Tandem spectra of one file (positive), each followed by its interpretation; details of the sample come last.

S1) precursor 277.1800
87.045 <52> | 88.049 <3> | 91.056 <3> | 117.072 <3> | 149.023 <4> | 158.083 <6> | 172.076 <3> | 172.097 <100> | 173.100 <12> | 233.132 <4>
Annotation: Ion formula probably C17H25O3+. This scan alone may not settle the call. Some main peaks are unassigned, so the spectrum may be mixed. Retention time: 4.3 min.

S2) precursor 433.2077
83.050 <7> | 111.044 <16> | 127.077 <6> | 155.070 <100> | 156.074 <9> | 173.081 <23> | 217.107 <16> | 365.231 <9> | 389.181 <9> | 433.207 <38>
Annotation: [M+H]+ of C20H32O10; best candidate, uncertain: 1,4,7,14,17,20-hexaoxacyclohexacosane-8,13,21,26-tetrone, O=C1CCCCC(=O)OCCOCCOC(=O)CCCCC(=O)OCCOCCO1. Class: Carboxylic acids and derivatives. Estimated probability 0.67. Retention time: 4.3 min.
Ranked candidates for C20H32O10 [M+H]+: 1,4,7,14,17,20-hexaoxacyclohexacosane-8,13,21,26-tetrone, O=C1CCCCC(=O)OCCOCCOC(=O)CCCCC(=O)OCCOCCO1 0.67; not listed 0.33
Peaks: 433.207 precursor; 389.181 C18H29O9+ loss of C2H4O; 217.107 C10H17O5+; 173.081 C8H13O4+; 155.070 C8H11O3+; 111.044 C6H7O2+; 83.050 C5H7O+

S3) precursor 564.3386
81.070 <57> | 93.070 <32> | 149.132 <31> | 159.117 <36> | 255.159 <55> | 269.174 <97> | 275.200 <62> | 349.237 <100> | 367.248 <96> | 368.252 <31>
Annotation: Ion formula probably C27H50NO11+. Another ion of the same compound would help confirm this. Estimated probability 0.59. Retention time: 4.0 min.
Peaks: 367.248 C21H35O5+ loss of C6H15NO6; 275.200 C18H27O2+; 269.174 C15H25O4+; 255.159 C14H23O4+; 159.117 C12H15+; 149.132 C11H17+; 93.070 C7H9+; 81.070 C6H9+

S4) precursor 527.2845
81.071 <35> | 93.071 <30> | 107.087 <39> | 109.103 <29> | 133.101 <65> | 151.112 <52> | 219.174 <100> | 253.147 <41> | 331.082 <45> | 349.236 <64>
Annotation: Low-mass fragments fit 151.112 C10H15O+, 133.101 C10H13+. Formula: undetermined. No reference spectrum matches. Retention time: 4.3 min.

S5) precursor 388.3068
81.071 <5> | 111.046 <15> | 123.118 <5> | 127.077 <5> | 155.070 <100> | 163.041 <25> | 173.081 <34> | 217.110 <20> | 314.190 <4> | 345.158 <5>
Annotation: Ion formula probably C21H42NO5+. This scan alone may not settle the call. Estimated probability 0.80. Retention time: 4.1 min.
Peaks: 173.081 C8H13O4+; 155.070 C8H11O3+; 81.071 C6H9+

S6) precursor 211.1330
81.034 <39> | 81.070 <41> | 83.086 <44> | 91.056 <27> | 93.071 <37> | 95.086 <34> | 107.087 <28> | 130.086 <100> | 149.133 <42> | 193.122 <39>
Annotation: Likely formula C12H18O3 ([M+H]+, ion C12H19O3+). Retention time: 4.0 min.

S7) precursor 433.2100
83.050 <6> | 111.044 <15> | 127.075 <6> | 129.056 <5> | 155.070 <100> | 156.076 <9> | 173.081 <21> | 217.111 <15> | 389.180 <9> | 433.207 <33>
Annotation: Low-mass fragments fit 155.070 C8H11O3+, 127.075 C7H11O2+, 111.044 C6H7O2+, 83.050 C5H7O+. Formula: undetermined. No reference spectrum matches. Retention time: 4.4 min.

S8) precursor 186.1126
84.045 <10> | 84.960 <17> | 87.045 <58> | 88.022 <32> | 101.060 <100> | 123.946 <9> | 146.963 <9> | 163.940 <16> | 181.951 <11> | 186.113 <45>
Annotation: Ion formula probably C9H16NO3+. Estimated probability 0.78. Retention time: 4.1 min.
Peaks: 186.113 precursor; 101.060 C5H9O2+ loss of C4H7NO; 87.045 C4H7O2+ loss of C5H9NO; 84.045 C4H6NO+ loss of C5H10O2

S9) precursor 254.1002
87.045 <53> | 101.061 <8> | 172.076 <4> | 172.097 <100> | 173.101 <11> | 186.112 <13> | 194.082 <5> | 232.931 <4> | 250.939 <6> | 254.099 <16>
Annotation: [M+Na]+ of C10H17NO5; best candidate, uncertain: 2-[acetyl(2-acetyloxyethyl)amino]ethyl acetate, CC(=O)OCCN(CCOC(C)=O)C(C)=O. Class: Carboxylic acids and derivatives. Estimated probability 0.64. Retention time: 4.0 min.
Ranked candidates for C10H17NO5 [M+Na]+: 2-[acetyl(2-acetyloxyethyl)amino]ethyl acetate, CC(=O)OCCN(CCOC(C)=O)C(C)=O 0.64; not listed 0.36
Peaks: 254.099 precursor; 194.082 C10H12NO3+ loss of H5NaO2; 186.112 C9H16NO3+ loss of CHNaO2; 172.097 C8H14NO3+ loss of C2H3NaO2; 87.045 C4H7O2+ loss of C6H10NNaO3

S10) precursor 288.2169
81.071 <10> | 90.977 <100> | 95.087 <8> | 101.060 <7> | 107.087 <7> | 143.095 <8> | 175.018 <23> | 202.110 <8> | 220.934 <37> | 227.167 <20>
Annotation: Ion formula probably C15H30NO4+. This scan alone may not settle the call. Some main peaks are unassigned, so the spectrum may be mixed. Retention time: 4.0 min.

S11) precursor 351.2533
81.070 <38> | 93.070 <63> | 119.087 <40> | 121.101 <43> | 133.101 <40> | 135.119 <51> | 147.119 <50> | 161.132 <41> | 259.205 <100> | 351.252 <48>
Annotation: Likely formula C21H34O4 ([M+H]+, ion C21H35O4+). Estimated probability 0.93. Retention time: 4.3 min.
Peaks: 351.252 precursor; 259.205 C18H27O+ loss of C3H8O3; 161.132 C12H17+ loss of C9H18O4; 133.101 C10H13+; 121.101 C9H13+; 93.070 C7H9+; 81.070 C6H9+

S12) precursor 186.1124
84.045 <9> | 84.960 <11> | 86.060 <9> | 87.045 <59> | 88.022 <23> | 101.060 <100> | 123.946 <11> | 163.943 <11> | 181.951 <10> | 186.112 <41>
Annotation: Ion formula probably C9H16NO3+. Estimated probability 0.78. Retention time: 4.3 min.
Peaks: 186.112 precursor; 101.060 C5H9O2+ loss of C4H7NO; 87.045 C4H7O2+ loss of C5H9NO; 86.060 C4H8NO+ loss of C5H8O2; 84.045 C4H6NO+ loss of C5H10O2

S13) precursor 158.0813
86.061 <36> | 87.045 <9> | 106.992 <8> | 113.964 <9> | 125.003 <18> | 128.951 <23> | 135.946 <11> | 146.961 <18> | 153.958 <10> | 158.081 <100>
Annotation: Ion formula C7H12NO3+; adduct and structure open. Another ion of the same compound would help confirm this. Retention time: 4.3 min.

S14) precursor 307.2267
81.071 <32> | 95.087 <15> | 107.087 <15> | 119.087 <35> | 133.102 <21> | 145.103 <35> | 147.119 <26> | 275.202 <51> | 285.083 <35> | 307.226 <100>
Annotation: Ion formula C19H31O3+; adduct and structure open. Retention time: 4.1 min.

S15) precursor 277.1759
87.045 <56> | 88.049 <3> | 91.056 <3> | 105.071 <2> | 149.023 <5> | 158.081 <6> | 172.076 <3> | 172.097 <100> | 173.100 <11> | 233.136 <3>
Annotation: Ion formula probably C12H25N2O5+. Estimated probability 0.90. Retention time: 4.4 min.
Peaks: 172.097 C8H14NO3+ loss of C4H11NO2; 158.081 C7H12NO3+ loss of C5H13NO2; 149.023 C8H5O3+ loss of C4H20N2O2; 87.045 C4H7O2+ loss of C8H18N2O3

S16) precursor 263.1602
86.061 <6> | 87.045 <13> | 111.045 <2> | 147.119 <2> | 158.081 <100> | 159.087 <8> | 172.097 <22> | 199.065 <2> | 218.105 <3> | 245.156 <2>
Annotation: Ion formula probably C11H23N2O5+. Estimated probability 0.80. Retention time: 4.3 min.
Ranked candidates: NCCOCCOCCNC(=O)CCCC(=O)O as [M+H]+ 0.06; 2-(butanoylamino)-5-ethoxy-5-oxopentanoic acid, CCCC(=O)NC(CCC(=O)OCC)C(=O)O as [M+NH4]+ 0.06; not listed 0.88
Peaks: 172.097 C8H14NO3+ loss of C3H9NO2; 158.081 C7H12NO3+ loss of C4H11NO2; 87.045 C4H7O2+ loss of C7H16N2O3

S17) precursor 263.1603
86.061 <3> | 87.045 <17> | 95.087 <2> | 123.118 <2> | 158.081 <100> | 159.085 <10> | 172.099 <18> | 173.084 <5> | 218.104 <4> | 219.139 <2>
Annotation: Ion formula probably C11H23N2O5+. Estimated probability 0.80. Retention time: 4.0 min.
Ranked candidates: NCCOCCOCCNC(=O)CCCC(=O)O as [M+H]+ 0.06; 2-(butanoylamino)-5-ethoxy-5-oxopentanoic acid, CCCC(=O)NC(CCC(=O)OCC)C(=O)O as [M+NH4]+ 0.06; not listed 0.88
Peaks: 172.099 C11H12N2+•; 158.081 C7H12NO3+ loss of C4H11NO2

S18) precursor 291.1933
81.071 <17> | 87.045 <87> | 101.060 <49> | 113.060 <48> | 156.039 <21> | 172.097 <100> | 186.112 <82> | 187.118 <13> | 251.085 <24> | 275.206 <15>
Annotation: Ion formula probably C18H27O3+. Some main peaks are unassigned, so the spectrum may be mixed. Retention time: 4.3 min.

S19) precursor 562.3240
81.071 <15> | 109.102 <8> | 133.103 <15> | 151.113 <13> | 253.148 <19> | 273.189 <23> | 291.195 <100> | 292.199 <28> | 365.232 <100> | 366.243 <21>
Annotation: Ion formula probably C27H48NO11+. This scan alone may not settle the call. Estimated probability 0.56. Retention time: 4.3 min.
Peaks: 366.243 C24H32NO2+ loss of C3H16O9; 365.232 C21H33O5+ loss of C6H15NO6; 291.195 C18H27O3+; 109.102 C8H13+

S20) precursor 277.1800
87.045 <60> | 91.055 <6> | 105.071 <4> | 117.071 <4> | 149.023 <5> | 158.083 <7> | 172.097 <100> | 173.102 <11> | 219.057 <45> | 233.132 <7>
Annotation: Ion formula probably C17H25O3+. The call may need more than this one scan. Some main peaks are unassigned, so the spectrum may be mixed. Retention time: 4.2 min.

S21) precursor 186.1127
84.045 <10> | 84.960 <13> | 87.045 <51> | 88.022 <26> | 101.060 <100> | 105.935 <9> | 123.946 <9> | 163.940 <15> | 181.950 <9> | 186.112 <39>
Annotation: Ion formula probably C9H16NO3+. Estimated probability 0.78. Retention time: 4.0 min.
Peaks: 186.112 precursor; 101.060 C5H9O2+ loss of C4H7NO; 87.045 C4H7O2+ loss of C5H9NO; 84.045 C4H6NO+ loss of C5H10O2

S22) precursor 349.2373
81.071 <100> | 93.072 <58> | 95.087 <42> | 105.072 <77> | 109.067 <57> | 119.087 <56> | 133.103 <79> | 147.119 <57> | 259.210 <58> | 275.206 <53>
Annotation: Ion formula C21H33O4+; adduct and structure open. This scan alone may not settle the call. Some main peaks are unassigned, so the spectrum may be mixed. Retention time: 4.4 min.

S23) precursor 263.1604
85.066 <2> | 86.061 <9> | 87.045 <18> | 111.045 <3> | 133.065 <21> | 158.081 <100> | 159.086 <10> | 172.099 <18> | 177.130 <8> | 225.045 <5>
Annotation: Ion formula probably C11H23N2O5+. This scan alone may not settle the call. Estimated probability 0.78. Retention time: 4.4 min.
Peaks: 172.099 C11H12N2+•; 158.081 C7H12NO3+ loss of C4H11NO2; 133.065 C9H9O+ loss of C2H14N2O4; 87.045 C4H7O2+ loss of C7H16N2O3

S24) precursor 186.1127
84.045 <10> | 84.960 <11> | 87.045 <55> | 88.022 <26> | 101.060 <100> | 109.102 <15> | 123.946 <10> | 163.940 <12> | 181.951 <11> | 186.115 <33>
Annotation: Ion formula probably C9H16NO3+. Estimated probability 0.78. Retention time: 4.2 min.
Peaks: 109.102 C8H13+ loss of CH3NO3; 101.060 C5H9O2+ loss of C4H7NO; 87.045 C4H7O2+ loss of C5H9NO; 84.045 C4H6NO+ loss of C5H10O2

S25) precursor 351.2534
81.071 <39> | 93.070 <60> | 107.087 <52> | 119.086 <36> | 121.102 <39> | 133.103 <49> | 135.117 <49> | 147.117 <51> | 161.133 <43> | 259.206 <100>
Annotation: Likely formula C21H34O4 ([M+H]+, ion C21H35O4+). Estimated probability 0.91. Retention time: 4.0 min.
Peaks: 259.206 C18H27O+ loss of C3H8O3; 161.133 C12H17+ loss of C9H18O4; 147.117 C11H15+; 135.117 C10H15+; 121.102 C9H13+; 119.086 C9H11+; 93.070 C7H9+; 81.071 C6H9+

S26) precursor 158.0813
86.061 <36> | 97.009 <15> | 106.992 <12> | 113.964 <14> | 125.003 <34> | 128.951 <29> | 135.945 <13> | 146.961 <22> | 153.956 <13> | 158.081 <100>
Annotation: Ion formula C7H12NO3+; adduct and structure open. Another ion of the same compound would help confirm this. Some main peaks are unassigned, so the spectrum may be mixed. Retention time: 3.9 min.

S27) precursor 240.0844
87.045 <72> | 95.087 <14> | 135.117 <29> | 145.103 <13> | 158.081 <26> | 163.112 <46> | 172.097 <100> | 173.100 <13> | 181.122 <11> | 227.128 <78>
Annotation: Ion formula C9H15NNaO5+; adduct and structure open. Another ion of the same compound would help confirm this. Retention time: 4.2 min.

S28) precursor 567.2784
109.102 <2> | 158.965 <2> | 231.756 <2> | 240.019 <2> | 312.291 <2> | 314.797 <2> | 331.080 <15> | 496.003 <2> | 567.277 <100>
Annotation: Ion formula C27H44NaO11+; adduct and structure open. This scan alone may not settle the call. Retention time: 4.3 min.

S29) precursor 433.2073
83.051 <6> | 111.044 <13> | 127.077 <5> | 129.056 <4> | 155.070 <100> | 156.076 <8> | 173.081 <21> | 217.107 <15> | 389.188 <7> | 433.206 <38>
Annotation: Ion formula probably C20H33O10+. Another ion of the same compound would help confirm this. Estimated probability 0.75. Retention time: 4.1 min.
Peaks: 433.206 precursor; 217.107 C10H17O5+; 173.081 C8H13O4+; 155.070 C8H11O3+; 111.044 C6H7O2+

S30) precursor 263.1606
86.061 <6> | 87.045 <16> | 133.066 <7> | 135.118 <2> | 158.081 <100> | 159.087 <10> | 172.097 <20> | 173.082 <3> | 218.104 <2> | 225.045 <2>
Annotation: Ion formula probably C11H23N2O5+. This scan alone may not settle the call. Estimated probability 0.78. Retention time: 4.2 min.
Peaks: 172.097 C8H14NO3+ loss of C3H9NO2; 158.081 C7H12NO3+ loss of C4H11NO2

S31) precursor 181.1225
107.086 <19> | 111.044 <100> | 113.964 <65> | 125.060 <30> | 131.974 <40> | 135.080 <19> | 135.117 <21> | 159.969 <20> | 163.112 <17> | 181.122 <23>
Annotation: Likely formula C11H16O2 ([M+H]+, ion C11H17O2+). Estimated probability 0.76. Retention time: 4.0 min.
Peaks: 181.122 precursor; 163.112 C11H15O+ loss of H2O; 135.117 C10H15+ loss of CH2O2; 135.080 C9H11O+ loss of C2H6O; 125.060 C7H9O2+ loss of C4H8; 111.044 C6H7O2+ loss of C5H10; 107.086 C8H11+ loss of C3H6O2

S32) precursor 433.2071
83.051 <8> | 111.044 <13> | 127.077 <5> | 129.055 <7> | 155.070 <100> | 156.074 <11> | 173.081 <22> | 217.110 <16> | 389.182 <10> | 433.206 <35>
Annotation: [M+H]+ of C20H32O10; best candidate, uncertain: 1,4,7,14,17,20-hexaoxacyclohexacosane-8,13,21,26-tetrone, O=C1CCCCC(=O)OCCOCCOC(=O)CCCCC(=O)OCCOCCO1. Class: Carboxylic acids and derivatives. Estimated probability 0.67. Retention time: 4.0 min.
Ranked candidates for C20H32O10 [M+H]+: 1,4,7,14,17,20-hexaoxacyclohexacosane-8,13,21,26-tetrone, O=C1CCCCC(=O)OCCOCCOC(=O)CCCCC(=O)OCCOCCO1 0.67; not listed 0.33
Peaks: 433.206 precursor; 389.182 C18H29O9+ loss of C2H4O; 173.081 C8H13O4+; 155.070 C8H11O3+; 129.055 C6H9O3+; 111.044 C6H7O2+

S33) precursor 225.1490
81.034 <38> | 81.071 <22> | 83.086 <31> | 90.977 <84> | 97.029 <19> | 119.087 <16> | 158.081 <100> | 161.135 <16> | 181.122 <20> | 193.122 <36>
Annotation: Likely formula C13H20O3 ([M+H]+, ion C13H21O3+). Some main peaks are unassigned, so the spectrum may be mixed. Retention time: 3.9 min.

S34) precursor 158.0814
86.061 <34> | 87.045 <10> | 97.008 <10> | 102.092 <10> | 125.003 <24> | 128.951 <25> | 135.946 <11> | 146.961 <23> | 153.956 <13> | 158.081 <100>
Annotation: Ion formula C7H12NO3+; adduct and structure open. Another ion of the same compound would help confirm this. Retention time: 4.2 min.

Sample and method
Source: Zea mays
Acquired on: Q-Exactive
Health: healthy
Method: Q-Exactive LC-MS/MS
Study: 3D-Maize I
